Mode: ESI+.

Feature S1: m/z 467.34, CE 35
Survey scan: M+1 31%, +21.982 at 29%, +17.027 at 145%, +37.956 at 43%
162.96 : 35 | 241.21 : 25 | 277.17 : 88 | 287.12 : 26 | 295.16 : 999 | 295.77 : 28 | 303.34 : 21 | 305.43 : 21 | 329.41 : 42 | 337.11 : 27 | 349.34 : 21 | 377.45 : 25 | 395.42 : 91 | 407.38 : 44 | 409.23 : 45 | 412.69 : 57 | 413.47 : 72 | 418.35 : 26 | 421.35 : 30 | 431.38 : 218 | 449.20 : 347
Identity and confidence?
Tentative composition C27H47O6+. The call may need more than this one scan. (p = 0.61). Elutes at 97.1 min.

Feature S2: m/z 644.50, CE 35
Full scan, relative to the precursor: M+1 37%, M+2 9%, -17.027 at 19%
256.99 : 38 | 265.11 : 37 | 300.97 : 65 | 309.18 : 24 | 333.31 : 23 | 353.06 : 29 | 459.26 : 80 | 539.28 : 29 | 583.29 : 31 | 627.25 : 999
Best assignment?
Tentative composition C32H70NO11+. The call may need more than this one scan. Elutes at 98.8 min.

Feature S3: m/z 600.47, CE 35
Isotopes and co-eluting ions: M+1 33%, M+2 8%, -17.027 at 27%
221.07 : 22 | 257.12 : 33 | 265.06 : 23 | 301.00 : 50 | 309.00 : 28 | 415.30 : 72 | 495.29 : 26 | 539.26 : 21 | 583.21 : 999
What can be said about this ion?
Tentative composition C30H66NO10+. The call may need more than this one scan. Elutes at 99.1 min.

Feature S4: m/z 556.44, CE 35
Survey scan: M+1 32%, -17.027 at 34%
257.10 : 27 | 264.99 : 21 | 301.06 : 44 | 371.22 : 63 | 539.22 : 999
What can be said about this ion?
Tentative composition C28H62NO9+. The call may need more than this one scan. Elutes at 99.6 min.

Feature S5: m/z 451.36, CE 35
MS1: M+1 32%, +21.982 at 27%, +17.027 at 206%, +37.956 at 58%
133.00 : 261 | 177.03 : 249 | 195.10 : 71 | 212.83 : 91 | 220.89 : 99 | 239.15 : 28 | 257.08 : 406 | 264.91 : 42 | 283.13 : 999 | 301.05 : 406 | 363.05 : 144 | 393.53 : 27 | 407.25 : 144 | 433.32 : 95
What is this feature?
Tentative composition C24H51O7+. The call may need more than this one scan. Elutes at 100.2 min.

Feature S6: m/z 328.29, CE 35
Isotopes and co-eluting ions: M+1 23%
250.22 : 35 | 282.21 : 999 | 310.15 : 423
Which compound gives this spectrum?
Tentative composition C19H38NO3+. The call may need more than this one scan. Elutes at 100.3 min.

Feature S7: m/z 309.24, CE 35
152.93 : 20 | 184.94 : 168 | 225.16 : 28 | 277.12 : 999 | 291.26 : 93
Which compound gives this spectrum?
Tentative composition C19H33O3+. The call may need more than this one scan. Elutes at 101.0 min.

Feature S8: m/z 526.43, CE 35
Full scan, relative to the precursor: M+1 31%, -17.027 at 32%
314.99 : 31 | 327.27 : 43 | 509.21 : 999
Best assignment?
Tentative composition C27H60NO8+. The call may need more than this one scan. Elutes at 102.4 min.

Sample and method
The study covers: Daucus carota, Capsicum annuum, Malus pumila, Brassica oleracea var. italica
Acquired on: LTQ-FT (Thermo Fisher Scientific)
This injection: isolate: KDRI2022_SE62_KP006; organism: Solanum melongena; tissue: fruit
Data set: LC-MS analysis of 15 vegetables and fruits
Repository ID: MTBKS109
